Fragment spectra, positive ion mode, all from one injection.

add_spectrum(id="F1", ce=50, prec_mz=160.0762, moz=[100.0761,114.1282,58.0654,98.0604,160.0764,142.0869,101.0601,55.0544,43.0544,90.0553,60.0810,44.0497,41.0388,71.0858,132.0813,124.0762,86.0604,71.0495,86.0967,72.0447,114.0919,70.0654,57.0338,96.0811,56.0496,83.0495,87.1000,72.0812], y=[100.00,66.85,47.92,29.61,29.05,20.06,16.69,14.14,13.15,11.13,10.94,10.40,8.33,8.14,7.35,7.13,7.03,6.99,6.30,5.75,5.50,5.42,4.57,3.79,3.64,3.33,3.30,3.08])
Ion formula C10H10NO+; adduct and structure open.

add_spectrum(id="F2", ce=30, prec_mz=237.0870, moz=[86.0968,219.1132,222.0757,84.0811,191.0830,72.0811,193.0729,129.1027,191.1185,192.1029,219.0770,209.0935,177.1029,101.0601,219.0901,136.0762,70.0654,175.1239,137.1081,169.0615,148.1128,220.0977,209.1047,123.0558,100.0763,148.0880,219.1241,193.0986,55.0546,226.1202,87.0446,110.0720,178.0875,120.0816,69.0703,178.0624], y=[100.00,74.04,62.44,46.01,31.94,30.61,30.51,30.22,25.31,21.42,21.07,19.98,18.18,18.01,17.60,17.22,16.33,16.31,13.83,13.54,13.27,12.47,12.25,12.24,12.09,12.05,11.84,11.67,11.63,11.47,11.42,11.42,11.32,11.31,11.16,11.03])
Tentative composition C11H13N2O4+. This scan alone may not settle the call.

add_spectrum(id="F3", ce=30, prec_mz=237.0870, moz=[120.0812,86.0967,219.1133,237.0871,84.0811,129.1028,219.0768,72.0810,191.0822,70.0653,192.1027,191.1185,209.0925,222.0753,176.1440,177.1026,148.1126,178.0872,110.0715,175.1239,69.0702,191.0707], y=[100.00,24.78,18.56,17.38,13.72,8.13,7.33,6.69,6.69,6.03,5.29,5.27,5.11,4.92,4.34,4.08,3.76,3.70,3.54,3.47,3.46,3.12], annotation=["C8H10N+","","","C11H13N2O4+ precursor","C5H10N+","","C11H11N2O3+ loss of H2O","","C10H11N2O2+ loss of CH2O2","C4H8N+","","","C10H13N2O3+ loss of CO","","","","","","","","",""])
[M+H]+ of C11H12N2O4; a weak lead is Formylkynurenine, NC(CC(=O)c1ccccc1NC=O)C(=O)O or something close to it. This scan alone may not settle the call.
Possible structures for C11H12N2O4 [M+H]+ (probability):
- Formylkynurenine, NC(CC(=O)c1ccccc1NC=O)C(=O)O 0.17
- something else 0.83

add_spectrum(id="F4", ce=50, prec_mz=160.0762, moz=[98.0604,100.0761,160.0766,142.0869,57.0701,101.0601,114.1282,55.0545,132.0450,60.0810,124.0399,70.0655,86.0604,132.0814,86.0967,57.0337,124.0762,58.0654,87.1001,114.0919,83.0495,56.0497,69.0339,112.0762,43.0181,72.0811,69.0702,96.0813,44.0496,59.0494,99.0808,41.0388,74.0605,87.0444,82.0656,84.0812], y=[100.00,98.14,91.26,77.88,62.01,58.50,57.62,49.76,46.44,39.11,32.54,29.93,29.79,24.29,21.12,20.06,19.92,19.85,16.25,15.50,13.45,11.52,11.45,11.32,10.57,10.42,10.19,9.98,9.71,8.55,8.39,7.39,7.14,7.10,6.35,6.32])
Ion C10H10NO+, likely [M+H]+ of C10H9NO; structure open.

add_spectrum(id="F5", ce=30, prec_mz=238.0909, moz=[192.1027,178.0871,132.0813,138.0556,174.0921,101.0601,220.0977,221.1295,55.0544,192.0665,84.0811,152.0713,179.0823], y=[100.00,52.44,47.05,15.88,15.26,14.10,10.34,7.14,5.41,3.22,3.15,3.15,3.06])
By mass alone: 138.0556 C7H8NO2+, 132.0813 C9H10N+, 101.0601 C5H9O2+, 55.0544 C4H7+. Ranked ion formulas (unconfirmed): C12H16NO2S+ 0.36.

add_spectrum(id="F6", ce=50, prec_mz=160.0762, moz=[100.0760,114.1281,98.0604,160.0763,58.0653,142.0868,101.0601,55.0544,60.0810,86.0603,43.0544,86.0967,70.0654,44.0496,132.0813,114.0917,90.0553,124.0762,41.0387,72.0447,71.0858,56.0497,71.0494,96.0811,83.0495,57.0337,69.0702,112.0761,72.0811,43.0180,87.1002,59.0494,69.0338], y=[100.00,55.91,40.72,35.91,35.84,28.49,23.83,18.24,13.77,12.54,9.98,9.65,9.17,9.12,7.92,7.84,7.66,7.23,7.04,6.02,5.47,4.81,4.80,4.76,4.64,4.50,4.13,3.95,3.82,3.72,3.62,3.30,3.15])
Tentative composition C10H10NO+.

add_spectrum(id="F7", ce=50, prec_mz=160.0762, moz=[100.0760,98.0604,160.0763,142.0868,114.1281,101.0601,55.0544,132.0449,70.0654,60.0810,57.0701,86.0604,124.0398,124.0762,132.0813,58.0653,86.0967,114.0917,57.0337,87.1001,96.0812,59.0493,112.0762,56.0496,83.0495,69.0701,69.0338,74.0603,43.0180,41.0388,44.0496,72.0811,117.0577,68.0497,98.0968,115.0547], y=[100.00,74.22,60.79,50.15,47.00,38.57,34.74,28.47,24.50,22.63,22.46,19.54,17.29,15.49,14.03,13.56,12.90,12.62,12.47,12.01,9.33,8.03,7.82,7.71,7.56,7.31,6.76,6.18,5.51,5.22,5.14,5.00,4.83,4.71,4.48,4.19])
Ion C10H10NO+, likely [M+H]+ of C10H9NO; structure open.

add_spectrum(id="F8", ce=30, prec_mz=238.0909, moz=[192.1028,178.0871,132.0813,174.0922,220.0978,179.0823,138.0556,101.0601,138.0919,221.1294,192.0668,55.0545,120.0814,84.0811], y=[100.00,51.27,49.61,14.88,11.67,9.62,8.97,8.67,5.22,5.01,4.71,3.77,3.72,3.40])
By mass alone: 138.0919 C8H12NO+, 138.0556 C7H8NO2+, 132.0813 C9H10N+, 101.0601 C5H9O2+. Ranked ion formulas (unconfirmed): C12H16NO2S+ 0.28.

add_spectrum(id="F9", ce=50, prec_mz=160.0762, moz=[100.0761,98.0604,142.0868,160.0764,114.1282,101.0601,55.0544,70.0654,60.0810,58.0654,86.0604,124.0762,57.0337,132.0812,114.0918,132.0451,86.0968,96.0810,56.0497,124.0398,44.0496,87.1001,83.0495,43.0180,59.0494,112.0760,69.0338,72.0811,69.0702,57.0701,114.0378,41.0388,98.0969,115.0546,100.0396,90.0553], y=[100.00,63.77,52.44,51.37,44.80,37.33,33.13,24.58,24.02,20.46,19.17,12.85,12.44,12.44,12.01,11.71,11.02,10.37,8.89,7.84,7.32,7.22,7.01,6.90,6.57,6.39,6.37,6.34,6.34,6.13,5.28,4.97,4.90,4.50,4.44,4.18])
Ion C10H10NO+, likely [M+H]+ of C10H9NO; structure open.

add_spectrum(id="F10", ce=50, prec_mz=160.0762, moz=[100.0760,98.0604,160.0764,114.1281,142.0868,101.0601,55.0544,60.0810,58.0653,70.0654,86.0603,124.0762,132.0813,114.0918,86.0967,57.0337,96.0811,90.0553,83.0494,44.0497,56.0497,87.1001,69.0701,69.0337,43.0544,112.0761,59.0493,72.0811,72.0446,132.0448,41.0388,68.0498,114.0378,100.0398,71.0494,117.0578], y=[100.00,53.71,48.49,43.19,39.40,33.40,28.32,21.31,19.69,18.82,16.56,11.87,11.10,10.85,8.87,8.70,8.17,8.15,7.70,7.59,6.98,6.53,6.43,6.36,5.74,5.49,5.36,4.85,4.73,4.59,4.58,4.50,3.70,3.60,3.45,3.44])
Ion C10H10NO+, likely [M+H]+ of C10H9NO; structure open.

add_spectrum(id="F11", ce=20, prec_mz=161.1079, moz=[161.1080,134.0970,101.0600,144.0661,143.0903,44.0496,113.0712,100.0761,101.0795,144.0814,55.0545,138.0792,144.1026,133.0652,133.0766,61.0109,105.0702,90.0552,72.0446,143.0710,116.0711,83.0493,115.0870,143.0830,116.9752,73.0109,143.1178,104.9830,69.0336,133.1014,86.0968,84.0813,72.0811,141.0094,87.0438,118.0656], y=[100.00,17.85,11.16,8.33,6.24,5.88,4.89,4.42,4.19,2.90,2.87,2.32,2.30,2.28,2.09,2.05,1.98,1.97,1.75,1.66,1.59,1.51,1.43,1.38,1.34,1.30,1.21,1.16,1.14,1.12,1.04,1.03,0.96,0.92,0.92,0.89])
Ion formula C10H13N2+; adduct and structure open.

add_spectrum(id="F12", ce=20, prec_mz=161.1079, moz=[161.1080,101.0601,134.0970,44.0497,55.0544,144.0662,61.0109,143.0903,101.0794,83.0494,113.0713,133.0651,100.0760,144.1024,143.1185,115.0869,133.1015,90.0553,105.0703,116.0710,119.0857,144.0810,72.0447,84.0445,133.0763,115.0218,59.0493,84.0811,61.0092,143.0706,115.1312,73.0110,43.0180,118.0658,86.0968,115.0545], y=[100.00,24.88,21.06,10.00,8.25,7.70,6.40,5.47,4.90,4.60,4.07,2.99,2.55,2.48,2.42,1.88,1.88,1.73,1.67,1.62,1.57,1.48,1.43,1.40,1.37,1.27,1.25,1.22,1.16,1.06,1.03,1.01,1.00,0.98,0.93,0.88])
Ion formula C10H13N2+; adduct and structure open.

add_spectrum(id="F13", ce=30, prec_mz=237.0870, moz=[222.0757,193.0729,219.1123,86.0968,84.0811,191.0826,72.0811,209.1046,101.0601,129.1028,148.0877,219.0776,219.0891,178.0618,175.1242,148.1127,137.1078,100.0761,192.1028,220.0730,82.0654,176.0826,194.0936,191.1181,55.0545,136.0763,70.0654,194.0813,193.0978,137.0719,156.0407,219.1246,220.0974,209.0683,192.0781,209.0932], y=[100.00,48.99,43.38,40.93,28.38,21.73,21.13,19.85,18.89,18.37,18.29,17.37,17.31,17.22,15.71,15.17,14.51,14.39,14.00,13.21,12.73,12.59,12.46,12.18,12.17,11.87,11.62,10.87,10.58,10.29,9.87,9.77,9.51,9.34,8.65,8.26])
Tentative composition C11H13N2O4+. This scan alone may not settle the call.

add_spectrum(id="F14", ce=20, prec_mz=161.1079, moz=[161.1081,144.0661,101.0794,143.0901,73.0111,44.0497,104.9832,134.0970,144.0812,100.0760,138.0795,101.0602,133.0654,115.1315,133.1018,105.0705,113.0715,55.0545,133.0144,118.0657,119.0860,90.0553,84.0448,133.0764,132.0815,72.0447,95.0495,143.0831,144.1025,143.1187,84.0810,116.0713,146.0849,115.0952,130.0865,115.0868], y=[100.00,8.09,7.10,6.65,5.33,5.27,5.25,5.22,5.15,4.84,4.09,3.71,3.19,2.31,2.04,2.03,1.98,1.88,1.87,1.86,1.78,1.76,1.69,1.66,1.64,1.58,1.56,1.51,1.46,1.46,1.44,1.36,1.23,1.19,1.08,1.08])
Tentative composition C10H13N2+. This scan alone may not settle the call.

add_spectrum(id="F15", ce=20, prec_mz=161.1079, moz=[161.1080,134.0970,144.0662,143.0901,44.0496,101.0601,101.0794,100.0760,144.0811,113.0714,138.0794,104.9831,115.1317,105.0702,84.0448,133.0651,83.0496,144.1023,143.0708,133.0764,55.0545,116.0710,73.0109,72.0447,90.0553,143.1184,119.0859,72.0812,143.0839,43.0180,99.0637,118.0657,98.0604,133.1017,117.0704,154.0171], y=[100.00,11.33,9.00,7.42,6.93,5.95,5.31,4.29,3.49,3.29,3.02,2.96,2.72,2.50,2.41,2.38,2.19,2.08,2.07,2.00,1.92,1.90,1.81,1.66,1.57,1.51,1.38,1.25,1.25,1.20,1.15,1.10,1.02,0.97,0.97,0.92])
Tentative composition C10H13N2+.

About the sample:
Acquired on: Thermo Orbitrap Exploris 480
Sample: material: feces; extract: 50% methanol, C18 solid phase extraction; clinical group: healthy control; condition: Control; chromatography: Reversed phase; CORTECS UPLC T3 (50 x 2.1mm, 1.6um); sample source: Fecal sample
Project: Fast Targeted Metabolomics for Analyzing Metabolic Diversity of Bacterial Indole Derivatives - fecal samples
